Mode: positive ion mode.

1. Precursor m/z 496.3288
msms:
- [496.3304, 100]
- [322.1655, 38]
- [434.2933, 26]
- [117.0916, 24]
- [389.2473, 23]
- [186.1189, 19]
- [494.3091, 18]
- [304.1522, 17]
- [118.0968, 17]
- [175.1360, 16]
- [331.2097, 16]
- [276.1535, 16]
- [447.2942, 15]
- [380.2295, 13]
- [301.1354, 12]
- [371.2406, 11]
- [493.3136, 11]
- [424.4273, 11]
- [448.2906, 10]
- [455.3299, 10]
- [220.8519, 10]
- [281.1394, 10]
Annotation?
Small ions: 118.0968 C4H12N3O+, 117.0916 C6H13O2+. Eluted at 7.4 min.

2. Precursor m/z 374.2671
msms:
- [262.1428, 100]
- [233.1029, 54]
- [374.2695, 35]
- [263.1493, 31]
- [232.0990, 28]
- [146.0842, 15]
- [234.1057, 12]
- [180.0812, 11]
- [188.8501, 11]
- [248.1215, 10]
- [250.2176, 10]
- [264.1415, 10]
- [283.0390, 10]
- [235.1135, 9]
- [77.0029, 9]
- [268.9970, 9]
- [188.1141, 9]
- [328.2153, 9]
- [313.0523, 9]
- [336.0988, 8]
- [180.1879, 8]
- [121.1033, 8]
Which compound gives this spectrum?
Candidate ion formulas, none certain: C23H36NO3+ (45% of fragment height). Eluted at 8.4 min.

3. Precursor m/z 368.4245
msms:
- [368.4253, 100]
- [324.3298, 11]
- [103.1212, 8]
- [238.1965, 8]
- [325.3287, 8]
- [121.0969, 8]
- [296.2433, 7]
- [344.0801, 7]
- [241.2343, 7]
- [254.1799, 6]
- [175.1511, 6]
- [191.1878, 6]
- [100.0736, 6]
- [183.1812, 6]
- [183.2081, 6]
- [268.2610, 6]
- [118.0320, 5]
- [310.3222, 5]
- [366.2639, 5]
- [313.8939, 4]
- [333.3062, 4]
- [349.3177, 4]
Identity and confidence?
Ion formula probably C25H54N+. A better scan would help confirm this. Eluted at 9.4 min.

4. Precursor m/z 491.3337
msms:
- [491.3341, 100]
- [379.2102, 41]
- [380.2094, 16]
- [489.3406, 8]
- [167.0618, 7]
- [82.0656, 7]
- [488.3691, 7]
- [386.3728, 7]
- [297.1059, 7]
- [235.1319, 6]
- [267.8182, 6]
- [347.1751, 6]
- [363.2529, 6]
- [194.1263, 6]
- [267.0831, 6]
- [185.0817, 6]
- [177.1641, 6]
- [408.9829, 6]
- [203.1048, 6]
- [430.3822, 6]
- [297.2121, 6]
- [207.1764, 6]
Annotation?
Small ions: 82.0656 C5H8N+. Eluted at 10.0 min.

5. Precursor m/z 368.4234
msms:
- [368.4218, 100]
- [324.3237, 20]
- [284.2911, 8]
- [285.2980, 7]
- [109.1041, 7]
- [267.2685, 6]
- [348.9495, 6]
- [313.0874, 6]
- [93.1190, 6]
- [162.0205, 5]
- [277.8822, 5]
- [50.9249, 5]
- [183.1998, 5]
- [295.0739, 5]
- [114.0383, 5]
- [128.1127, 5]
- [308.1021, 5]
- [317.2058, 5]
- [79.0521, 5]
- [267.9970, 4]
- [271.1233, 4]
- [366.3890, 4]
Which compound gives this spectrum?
Ion formula probably C25H54N+. A better scan would help confirm this. Eluted at 10.4 min.

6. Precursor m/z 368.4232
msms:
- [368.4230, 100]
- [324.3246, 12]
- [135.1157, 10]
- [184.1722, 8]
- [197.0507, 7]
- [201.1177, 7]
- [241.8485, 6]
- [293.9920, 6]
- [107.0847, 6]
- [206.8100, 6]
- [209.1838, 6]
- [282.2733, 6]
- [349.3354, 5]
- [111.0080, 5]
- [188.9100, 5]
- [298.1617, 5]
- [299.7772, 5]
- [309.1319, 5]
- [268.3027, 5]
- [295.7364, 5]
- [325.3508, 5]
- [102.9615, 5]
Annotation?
Ion formula probably C25H54N+. A better scan would help confirm this. Eluted at 10.8 min.

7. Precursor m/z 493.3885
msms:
- [493.3875, 100, "C28H54NaO5+ precursor"]
- [381.2622, 81, "C20H38NaO5+"]
- [269.1360, 21]
- [382.2646, 18]
- [383.2701, 6]
- [270.1382, 4]
Best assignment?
C28H54NaO5+; most likely C28H54O5 as [M+Na]+. No structure assigned. Estimated probability 0.81. Eluted at 11.4 min.
Chance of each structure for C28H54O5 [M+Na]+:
- 2-ethylhexyl 6-[6-(2-ethylhexoxy)-6-oxohexoxy]hexanoate, CCCCC(CC)COC(=O)CCCCCOCCCCCC(=O)OCC(CC)CCCC 0.21
- CCCCC(CC)COC(=O)CC(OCC(CC)CCCC)C(=O)OCC(CC)CCCC (in silico) 0.03
- something else 0.76

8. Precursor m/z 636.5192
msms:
- [264.1200, 100, "C14H18NO4+"]
- [190.1216, 22, "C12H16NO+"]
- [265.1273, 22]
- [218.1143, 21]
- [282.1332, 20, "C14H20NO5+"]
- [192.1361, 18, "C12H18NO+"]
- [311.2914, 16, "C20H39O2+"]
- [236.1284, 14, "C13H18NO3+"]
- [634.4028, 12]
- [165.1310, 11]
- [150.0901, 10, "C9H12NO+"]
- [262.1043, 10, "C14H16NO4+"]
- [157.0839, 9]
- [204.8081, 9]
- [291.2310, 9, "C19H31O2+"]
- [405.2243, 9]
- [445.3902, 9]
- [107.0827, 9]
- [633.4053, 9]
- [181.1257, 9]
- [163.1188, 8]
- [164.1224, 8]
Which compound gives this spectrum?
Ion formula probably C38H70NO6+. Estimated probability 0.68. Eluted at 11.5 min.

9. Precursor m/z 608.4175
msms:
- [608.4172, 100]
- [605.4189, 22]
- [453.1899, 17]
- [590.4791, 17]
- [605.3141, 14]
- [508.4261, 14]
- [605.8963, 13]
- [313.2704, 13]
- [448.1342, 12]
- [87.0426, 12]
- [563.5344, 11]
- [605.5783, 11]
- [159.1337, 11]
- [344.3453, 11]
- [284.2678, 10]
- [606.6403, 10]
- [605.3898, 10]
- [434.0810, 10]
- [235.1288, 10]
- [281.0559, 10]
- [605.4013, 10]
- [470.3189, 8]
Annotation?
Ion formula probably C36H60NNaO3P+. This ion alone may not settle the call. Eluted at 11.8 min.

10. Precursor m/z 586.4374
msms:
- [474.3129, 100, "C28H45NO3P+"]
- [418.2501, 49, "C24H37NO3P+"]
- [530.3750, 43, "C32H53NO3P+"]
- [475.3167, 36]
- [531.3783, 18]
- [419.2512, 17]
- [476.3193, 14]
- [362.1891, 12, "C20H29NO3P+"]
- [363.1898, 8]
- [586.4401, 8, "C36H61NO3P+ precursor"]
- [324.2103, 6]
- [532.3931, 5, "C32H55NO3P+"]
- [226.0929, 5]
- [191.1053, 3]
- [177.0854, 3]
- [155.1294, 3]
- [432.8646, 3]
- [531.4708, 3]
Annotation?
C36H61NO3P+; most likely C36H60NO3P as [M+H]+. No structure assigned. Class: Benzene and substituted derivatives. Estimated probability 0.80. Eluted at 11.8 min.
Chance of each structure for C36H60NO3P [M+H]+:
- CCCCN(CCCC)P(=O)(Oc1ccc(C(C)(C)C)cc1C(C)(C)C)Oc1ccc(C(C)(C)C)cc1C(C)(C)C (in silico) 0.11
- CC(C)(C)c1cc(C(C)(C)C)c(OP(N)(=O)Oc2c(C(C)(C)C)cc(C(C)(C)C)cc2C(C)(C)C)c(C(C)(C)C)c1 (in silico) 0.03
- something else 0.86

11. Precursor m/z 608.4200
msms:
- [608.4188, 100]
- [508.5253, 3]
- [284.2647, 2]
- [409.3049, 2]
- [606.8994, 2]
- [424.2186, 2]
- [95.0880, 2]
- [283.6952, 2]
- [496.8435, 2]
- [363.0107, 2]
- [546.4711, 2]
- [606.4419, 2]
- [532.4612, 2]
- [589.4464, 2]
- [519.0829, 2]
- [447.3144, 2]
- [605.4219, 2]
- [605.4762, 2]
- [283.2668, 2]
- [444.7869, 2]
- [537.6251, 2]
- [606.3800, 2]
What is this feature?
Ion formula probably C36H60NNaO3P+. This ion alone may not settle the call. Eluted at 11.9 min.

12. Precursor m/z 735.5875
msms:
- [391.2587, 100]
- [521.3933, 41, "C30H53N2O5+"]
- [409.2672, 35, "C22H37N2O5+"]
- [392.2622, 29]
- [522.3969, 27]
- [735.5900, 22, "C43H79N2O7+ precursor"]
- [677.4658, 21]
- [539.4031, 18, "C30H55N2O6+"]
- [363.2564, 16]
- [279.1352, 16]
- [623.4614, 16, "C35H63N2O7+"]
- [733.5388, 15]
- [410.2733, 14]
- [494.3978, 14]
- [283.0997, 12]
- [393.2663, 12]
- [409.2287, 11, "C21H33N2O6+"]
- [395.2588, 11, "C26H35O3+"]
- [493.3927, 11]
- [297.1542, 10]
- [390.9154, 10]
- [605.4591, 10]
Best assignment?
Ion formula probably C43H79N2O7+. Estimated probability 0.58. Eluted at 12.0 min.
Chance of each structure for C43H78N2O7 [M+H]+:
- CCCCC=CCC=CC(CCCCCCC(=O)NCC(=O)NC(CO)C(=O)O)OC(=O)CCCCCCCCCCCCCCCCCCCC 0.14
- CCCCCCCC=CC(CCCCCCC(=O)NCC(=O)NC(CO)C(=O)O)OC(=O)CCCCCCCCCC=CCCCCCCCCC 0.09
- something else 0.77

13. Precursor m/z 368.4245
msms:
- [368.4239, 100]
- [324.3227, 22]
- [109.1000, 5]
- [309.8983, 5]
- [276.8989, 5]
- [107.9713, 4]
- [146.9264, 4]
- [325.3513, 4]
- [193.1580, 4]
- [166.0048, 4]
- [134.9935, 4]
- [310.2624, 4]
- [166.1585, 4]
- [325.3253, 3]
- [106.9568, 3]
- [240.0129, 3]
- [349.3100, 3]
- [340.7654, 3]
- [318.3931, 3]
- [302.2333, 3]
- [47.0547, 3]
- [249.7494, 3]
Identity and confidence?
Ion formula probably C25H54N+. A better scan would help confirm this. Eluted at 12.0 min.

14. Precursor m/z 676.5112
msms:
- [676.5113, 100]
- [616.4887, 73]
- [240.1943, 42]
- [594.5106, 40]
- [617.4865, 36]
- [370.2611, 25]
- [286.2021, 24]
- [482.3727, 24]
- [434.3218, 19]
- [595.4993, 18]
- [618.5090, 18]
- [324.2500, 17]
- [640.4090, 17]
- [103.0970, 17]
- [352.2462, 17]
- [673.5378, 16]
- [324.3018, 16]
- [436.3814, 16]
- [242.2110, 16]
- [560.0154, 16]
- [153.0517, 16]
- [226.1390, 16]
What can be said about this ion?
Precursor loses C2H4O2 to 616.4887. Small ions: 103.0970 C3H11N4+. Eluted at 12.2 min.

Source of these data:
Species: Achromobacter xylosoxidans
Acquired on: maXis
Study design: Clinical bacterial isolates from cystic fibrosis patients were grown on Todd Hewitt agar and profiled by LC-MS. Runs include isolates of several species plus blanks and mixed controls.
Preparation in this study: Isolates grown on Todd Hewitt agar plates, extracted and analyzed by LC-MS on a maXis qTOF.
Sample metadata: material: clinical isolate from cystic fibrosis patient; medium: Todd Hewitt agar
Dataset: CF Strains Todd Hewitt Agar
Keywords: Cystic fibrosis, bacterial isolates
